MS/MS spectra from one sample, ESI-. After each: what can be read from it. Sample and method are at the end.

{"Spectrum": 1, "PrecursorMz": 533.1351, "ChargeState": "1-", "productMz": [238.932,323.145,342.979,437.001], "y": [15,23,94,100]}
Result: Best ion formula, uncertain: C18H29O18-. This scan alone may not settle the call. Much of the strong signal is not assigned to this ion. Observed at 15.2 min. Energy setting: 35.

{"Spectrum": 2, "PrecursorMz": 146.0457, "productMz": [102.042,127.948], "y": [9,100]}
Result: Best ion formula, uncertain: C5H8NO4-. This scan alone may not settle the call. Much of the strong signal is not assigned to this ion. Observed at 12.1 min. Energy setting: 35.

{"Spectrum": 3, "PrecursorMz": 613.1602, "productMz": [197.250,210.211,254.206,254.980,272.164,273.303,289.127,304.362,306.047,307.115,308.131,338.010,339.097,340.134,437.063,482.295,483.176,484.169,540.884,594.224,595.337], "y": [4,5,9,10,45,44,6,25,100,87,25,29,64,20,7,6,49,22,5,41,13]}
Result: Formula: undetermined. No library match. Observed at 14.0 min. Energy setting: 35.

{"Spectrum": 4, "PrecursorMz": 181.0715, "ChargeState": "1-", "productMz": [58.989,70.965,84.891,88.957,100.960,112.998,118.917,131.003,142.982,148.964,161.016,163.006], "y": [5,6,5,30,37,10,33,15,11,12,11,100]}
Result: Best ion formula, uncertain: C6H13O6-. This scan alone may not settle the call. Much of the strong signal is not assigned to this ion. Observed at 12.2 min. Energy setting: 35.

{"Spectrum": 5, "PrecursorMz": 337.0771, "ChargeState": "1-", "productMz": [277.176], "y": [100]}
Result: Composition C12H17O11-; not identified further. This scan alone may not settle the call. Much of the strong signal is not assigned to this ion. Observed at 13.9 min. Energy setting: 35.

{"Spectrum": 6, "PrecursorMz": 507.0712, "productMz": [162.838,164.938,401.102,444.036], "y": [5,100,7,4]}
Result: Likely inorganic or metal-containing ion. Observed at 12.5 min. Energy setting: 35.

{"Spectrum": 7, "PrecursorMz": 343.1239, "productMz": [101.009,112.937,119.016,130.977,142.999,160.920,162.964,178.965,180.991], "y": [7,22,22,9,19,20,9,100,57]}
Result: Best ion formula, uncertain: C12H23O11-. This scan alone may not settle the call. Much of the strong signal is not assigned to this ion. Observed at 12.3 min. Energy setting: 35.

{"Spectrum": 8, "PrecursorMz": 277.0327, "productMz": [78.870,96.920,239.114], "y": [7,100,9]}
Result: Likely inorganic or metal-containing ion. Observed at 12.0 min. Energy setting: 35.

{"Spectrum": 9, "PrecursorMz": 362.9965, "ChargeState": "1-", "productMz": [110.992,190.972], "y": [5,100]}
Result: Likely inorganic or metal-containing ion. Observed at 14.8 min. Energy setting: 35.

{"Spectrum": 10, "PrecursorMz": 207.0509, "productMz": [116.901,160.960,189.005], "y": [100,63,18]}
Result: Best ion formula, uncertain: C7H11O7-. This scan alone may not settle the call. Much of the strong signal is not assigned to this ion. Observed at 12.7 min. Energy setting: 35.

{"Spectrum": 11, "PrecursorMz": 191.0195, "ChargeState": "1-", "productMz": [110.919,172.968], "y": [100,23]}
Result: Likely inorganic or metal-containing ion. This scan alone may not settle the call. Observed at 14.8 min. Energy setting: 35.

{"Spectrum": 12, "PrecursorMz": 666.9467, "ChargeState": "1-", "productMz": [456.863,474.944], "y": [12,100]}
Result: Likely inorganic or metal-containing ion. Observed at 15.3 min. Energy setting: 35.

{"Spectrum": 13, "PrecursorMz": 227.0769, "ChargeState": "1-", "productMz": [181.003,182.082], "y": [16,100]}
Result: Best ion formula, uncertain: C7H15O8-. Another ion of the same compound would help confirm this. Much of the strong signal is not assigned to this ion. Observed at 12.3 min. Energy setting: 35.

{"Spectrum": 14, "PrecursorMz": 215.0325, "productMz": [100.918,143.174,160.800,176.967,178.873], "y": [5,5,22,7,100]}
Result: Best ion formula, uncertain: C5H12O7P-. Much of the strong signal is not assigned to this ion. Observed at 12.1 min. Energy setting: 35.

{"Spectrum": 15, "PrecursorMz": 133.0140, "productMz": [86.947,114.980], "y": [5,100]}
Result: Best ion formula, uncertain: C4H5O5-. Much of the strong signal is not assigned to this ion. Observed at 14.6 min. Energy setting: 35.

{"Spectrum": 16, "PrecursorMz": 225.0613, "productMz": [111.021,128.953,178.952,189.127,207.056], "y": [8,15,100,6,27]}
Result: Best ion formula, uncertain: C7H13O8-. This scan alone may not settle the call. Much of the strong signal is not assigned to this ion. Observed at 12.2 min. Energy setting: 35.

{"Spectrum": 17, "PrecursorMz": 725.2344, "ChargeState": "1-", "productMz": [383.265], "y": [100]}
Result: Best ion formula, uncertain: C26H45O23-. Observed at 14.1 min. Energy setting: 35.
Peak formulas, by exact mass: 383.265 C18H39O8-

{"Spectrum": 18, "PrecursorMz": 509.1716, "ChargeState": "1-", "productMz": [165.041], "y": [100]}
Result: Ranked ion formulas (unconfirmed): C30H25N2O6- (44% of fragment height). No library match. Observed at 12.4 min. Energy setting: 35.

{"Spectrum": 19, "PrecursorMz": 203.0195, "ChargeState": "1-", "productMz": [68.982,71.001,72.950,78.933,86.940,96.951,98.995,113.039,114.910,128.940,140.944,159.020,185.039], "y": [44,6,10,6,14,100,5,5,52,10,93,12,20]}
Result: Likely inorganic or metal-containing ion. The spectrum may be mixed. Observed at 14.2 min. Energy setting: 35.

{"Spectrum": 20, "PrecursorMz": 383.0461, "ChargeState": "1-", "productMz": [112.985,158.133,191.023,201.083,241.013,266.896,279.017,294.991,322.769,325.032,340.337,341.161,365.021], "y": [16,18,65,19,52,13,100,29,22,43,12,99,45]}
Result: Best ion formula, uncertain: C12H15O14-. Another ion of the same compound would help confirm this. Much of the strong signal is not assigned to this ion. Observed at 14.9 min. Energy setting: 35.

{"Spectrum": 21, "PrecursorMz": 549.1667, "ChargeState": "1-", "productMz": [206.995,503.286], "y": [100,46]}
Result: Best ion formula, uncertain: C19H33O18-. This scan alone may not settle the call. Observed at 12.9 min. Energy setting: 35.

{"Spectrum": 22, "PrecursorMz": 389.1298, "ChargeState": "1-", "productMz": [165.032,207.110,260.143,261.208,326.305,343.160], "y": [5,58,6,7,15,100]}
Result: Best ion formula, uncertain: C13H25O13-. Another ion of the same compound would help confirm this. Much of the strong signal is not assigned to this ion. Observed at 12.7 min. Energy setting: 35.

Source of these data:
Listed for the study as a whole: Petroselinum crispum, blank sample
Mass spectrometer: LTQ-FT (Thermo Fisher Scientific)
Sample: organism: Petroselinum crispum; tissue: shoot; treatment: cultivation shelf grown; cultivar: Paramount
Title: LC-MS analysis of parsley
Accession: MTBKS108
